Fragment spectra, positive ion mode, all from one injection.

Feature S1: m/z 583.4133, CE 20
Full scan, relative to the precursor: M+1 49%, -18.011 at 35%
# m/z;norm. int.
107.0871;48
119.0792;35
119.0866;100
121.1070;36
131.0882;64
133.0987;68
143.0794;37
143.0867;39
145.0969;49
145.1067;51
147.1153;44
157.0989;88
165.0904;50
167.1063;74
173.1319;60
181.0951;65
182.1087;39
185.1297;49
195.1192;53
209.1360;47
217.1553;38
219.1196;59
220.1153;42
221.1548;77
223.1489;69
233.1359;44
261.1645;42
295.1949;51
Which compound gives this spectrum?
Ion formula probably C40H55O3+. Much of the strong signal is not assigned to this ion. Retention time: 2.6 min.

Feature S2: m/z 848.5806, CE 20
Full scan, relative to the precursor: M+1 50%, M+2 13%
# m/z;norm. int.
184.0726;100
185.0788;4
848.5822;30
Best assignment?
Probably PC 40:7;O, C48H82NO9P, as [M+H]+. Retention time: 2.9 min.
Peak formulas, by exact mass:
  184.0726 = C5H15NO4P+
  848.5822 = C48H83NO9P+ (precursor)

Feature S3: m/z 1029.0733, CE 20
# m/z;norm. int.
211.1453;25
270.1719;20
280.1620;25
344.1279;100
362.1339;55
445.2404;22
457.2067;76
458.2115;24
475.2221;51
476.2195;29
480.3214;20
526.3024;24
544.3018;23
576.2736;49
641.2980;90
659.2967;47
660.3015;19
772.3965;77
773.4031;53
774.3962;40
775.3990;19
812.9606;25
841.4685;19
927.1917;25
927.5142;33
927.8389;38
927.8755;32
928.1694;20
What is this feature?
Likely multiply charged ion. Another ion of the same compound would help confirm this. The spectrum may be mixed. Retention time: 2.1 min.

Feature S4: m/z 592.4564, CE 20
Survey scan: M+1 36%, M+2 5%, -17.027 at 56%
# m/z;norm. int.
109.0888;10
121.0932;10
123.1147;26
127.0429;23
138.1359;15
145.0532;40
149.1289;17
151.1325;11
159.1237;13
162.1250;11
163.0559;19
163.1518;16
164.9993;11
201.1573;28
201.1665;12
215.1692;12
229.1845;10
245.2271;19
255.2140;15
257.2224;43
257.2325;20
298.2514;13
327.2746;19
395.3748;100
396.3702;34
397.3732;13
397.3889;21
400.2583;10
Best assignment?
Ion formula probably C35H62NO6+. Retention time: 3.2 min.
Peak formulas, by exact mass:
  163.0559 = C13H7+
  245.2271 = C18H29+
  298.2514 = C21H32N+

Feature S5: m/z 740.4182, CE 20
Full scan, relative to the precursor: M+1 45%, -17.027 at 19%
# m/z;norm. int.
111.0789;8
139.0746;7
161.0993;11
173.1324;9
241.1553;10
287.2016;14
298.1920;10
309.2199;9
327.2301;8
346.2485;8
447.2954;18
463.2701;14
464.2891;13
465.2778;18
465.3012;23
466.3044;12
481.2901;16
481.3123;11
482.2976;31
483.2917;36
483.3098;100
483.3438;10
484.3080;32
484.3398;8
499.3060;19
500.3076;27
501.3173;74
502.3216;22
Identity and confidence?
Ion formula probably C38H60NO13+. The selected precursor is its M+2 isotope peak. Retention time: 0.4 min.

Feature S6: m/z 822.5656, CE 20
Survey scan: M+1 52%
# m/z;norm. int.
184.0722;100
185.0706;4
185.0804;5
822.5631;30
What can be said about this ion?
Ion C46H81NO9P+, likely [M+H]+ of C46H80NO9P; structure open. Retention time: 2.8 min.
Peak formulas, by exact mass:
  184.0722 = C5H15NO4P+
  185.0804 = C9H13O4+
  822.5631 = C46H81NO9P+ (precursor)

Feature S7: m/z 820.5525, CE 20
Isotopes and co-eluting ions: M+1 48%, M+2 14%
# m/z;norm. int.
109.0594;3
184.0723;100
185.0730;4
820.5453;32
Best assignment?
Probably PC 38:7;O, C46H78NO9P, as [M+H]+. Retention time: 2.6 min.
Peak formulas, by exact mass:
  184.0723 = C5H15NO4P+
  820.5453 = C46H79NO9P+ (precursor)

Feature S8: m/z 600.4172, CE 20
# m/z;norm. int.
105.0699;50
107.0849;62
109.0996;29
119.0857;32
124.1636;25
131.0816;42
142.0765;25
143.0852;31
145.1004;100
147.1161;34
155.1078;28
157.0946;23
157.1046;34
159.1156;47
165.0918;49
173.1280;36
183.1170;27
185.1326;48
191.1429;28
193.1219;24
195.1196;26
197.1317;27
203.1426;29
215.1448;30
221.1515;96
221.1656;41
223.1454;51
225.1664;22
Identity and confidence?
Not annotated. Retention time: 3.0 min.

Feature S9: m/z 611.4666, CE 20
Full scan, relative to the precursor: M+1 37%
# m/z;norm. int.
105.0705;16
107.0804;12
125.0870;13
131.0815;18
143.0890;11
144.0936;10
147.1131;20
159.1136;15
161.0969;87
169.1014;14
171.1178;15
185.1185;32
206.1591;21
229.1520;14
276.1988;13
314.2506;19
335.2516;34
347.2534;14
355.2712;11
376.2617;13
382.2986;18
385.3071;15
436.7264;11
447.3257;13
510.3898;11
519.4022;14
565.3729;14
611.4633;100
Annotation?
Ion formula probably C39H63O5+. This scan alone may not settle the call. Retention time: 3.0 min.

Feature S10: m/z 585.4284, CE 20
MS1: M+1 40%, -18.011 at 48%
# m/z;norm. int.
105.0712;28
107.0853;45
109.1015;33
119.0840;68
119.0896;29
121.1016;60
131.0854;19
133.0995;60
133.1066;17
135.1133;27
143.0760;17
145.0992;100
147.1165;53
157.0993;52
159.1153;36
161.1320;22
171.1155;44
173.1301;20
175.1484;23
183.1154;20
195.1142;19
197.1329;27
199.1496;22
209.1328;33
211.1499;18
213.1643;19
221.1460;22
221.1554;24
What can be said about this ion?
Ion formula C40H57O3+; adduct and structure open. Class: Prenol lipids. Retention time: 3.1 min.
Peak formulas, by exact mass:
  105.0712 = C8H9+
  107.0853 = C8H11+
  109.1015 = C8H13+
  119.0840 = C9H11+
  131.0854 = C10H11+
  133.0995 = C10H13+
  147.1165 = C11H15+
  159.1153 = C12H15+
  161.1320 = C12H17+
  171.1155 = C13H15+
  175.1484 = C13H19+
  183.1154 = C14H15+
  197.1329 = C15H17+
  199.1496 = C15H19+
  209.1328 = C16H17+
  211.1499 = C16H19+
  213.1643 = C16H21+
  221.1554 = C14H21O2+

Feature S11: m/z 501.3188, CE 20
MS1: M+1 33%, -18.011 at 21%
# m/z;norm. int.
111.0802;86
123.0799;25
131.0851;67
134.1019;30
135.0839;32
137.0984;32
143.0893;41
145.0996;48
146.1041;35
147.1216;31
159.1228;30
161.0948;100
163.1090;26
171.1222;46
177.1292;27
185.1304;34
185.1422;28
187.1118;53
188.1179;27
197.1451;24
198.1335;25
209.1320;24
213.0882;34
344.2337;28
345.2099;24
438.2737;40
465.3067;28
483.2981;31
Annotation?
Ion formula probably C30H45O6+. Much of the strong signal is not assigned to this ion. Retention time: 0.4 min.

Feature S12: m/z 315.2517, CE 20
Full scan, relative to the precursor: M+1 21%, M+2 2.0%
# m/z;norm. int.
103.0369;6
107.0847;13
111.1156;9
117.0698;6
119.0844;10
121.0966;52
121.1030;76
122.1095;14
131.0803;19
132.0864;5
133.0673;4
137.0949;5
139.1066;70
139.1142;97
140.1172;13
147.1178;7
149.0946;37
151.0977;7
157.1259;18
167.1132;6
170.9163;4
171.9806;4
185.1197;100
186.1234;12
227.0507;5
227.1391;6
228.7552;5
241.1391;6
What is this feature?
Ion formula C18H35O4+; adduct and structure open. Much of the strong signal is not assigned to this ion. Retention time: 2.3 min.

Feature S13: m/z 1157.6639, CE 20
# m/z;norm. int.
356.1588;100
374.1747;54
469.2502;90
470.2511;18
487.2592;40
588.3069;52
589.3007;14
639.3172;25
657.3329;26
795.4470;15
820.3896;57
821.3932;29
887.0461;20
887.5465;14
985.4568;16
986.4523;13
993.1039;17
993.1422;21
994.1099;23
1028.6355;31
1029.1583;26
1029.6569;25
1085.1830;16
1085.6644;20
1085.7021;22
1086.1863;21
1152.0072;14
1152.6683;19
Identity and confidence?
Likely multiply charged ion. Another ion of the same compound would help confirm this. The spectrum may be mixed. Retention time: 2.6 min.

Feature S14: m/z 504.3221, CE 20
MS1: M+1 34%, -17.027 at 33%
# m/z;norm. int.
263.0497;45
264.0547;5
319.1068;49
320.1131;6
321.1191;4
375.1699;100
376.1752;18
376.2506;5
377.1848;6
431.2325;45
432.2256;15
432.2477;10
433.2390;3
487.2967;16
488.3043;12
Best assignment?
Tentatively CC(C)(C)c1cc2c(c(C(C)(C)C)c1)OP(=O)(O)Oc1c(cc(C(C)(C)C)cc1C(C)(C)C)C2 (C29H43O4P, [M+NH4]+). Retention time: 1.8 min.
Candidates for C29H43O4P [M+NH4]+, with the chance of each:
  CC(C)(C)c1cc2c(c(C(C)(C)C)c1)OP(=O)(O)Oc1c(cc(C(C)(C)C)cc1C(C)(C)C)C2 (60%)
  none of these (40%)
Peak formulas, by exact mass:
  319.1068 = C17H20O4P+ (loss of C12H27N)
  375.1699 = C21H28O4P+ (loss of C8H19N)
  377.1848 = C21H30O4P+ (loss of C8H17N)
  431.2325 = C25H36O4P+ (loss of C4H11N)
  432.2256 = C24H35NO4P+ (loss of C5H12)
  487.2967 = C29H44O4P+ (loss of NH3)

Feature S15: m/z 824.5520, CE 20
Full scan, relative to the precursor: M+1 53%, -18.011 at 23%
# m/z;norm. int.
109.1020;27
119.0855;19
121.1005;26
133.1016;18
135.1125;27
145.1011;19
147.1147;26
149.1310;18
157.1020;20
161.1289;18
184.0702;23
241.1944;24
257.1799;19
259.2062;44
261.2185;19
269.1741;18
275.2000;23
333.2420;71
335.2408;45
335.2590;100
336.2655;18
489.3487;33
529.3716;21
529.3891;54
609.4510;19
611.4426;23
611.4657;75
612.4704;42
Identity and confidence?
Fragments with one fitting formula: 133.1016 C10H13+, 109.1020 C8H13+. Retention time: 3.0 min.

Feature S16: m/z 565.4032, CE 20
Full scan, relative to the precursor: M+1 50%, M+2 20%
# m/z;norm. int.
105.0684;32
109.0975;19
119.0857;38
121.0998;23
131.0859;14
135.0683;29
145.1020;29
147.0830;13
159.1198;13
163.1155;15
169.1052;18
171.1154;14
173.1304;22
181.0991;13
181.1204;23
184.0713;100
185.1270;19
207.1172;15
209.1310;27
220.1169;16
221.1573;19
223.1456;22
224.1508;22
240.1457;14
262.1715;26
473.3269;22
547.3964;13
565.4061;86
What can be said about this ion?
Neutral losses: H2O to 547.3964. Fragments with one fitting formula: 131.0859 C10H11+. Retention time: 2.6 min.

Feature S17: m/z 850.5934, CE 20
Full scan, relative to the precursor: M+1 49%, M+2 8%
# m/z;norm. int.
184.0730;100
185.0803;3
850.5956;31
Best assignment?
Ion C48H85NO9P+, likely [M+H]+ of C48H84NO9P; structure open. Retention time: 3.1 min.
Peak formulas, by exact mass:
  184.0730 = C5H15NO4P+
  850.5956 = C48H85NO9P+ (precursor)

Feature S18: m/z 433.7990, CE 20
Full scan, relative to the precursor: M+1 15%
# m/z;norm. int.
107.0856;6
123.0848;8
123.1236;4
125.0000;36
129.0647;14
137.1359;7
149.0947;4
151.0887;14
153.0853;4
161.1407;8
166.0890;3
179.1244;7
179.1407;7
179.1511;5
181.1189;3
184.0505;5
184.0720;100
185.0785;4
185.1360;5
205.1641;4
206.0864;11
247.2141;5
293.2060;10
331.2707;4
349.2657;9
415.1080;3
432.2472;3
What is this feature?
Likely multiply charged ion. Another ion of the same compound would help confirm this. Retention time: 2.9 min.

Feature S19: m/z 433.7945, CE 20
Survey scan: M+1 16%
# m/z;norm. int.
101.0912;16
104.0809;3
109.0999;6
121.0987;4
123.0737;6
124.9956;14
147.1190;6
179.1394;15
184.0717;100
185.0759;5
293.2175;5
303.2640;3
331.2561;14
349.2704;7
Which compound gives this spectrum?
Likely multiply charged ion. Another ion of the same compound would help confirm this. Retention time: 2.9 min.

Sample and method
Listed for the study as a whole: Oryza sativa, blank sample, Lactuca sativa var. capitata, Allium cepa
MS platform: Waters Xevo G2 Q-Tof
Sample: cultivar: Kintaro; organism: Cucumis melo var. makuwa; growth med: soil (promix and vermiculite)
Dataset: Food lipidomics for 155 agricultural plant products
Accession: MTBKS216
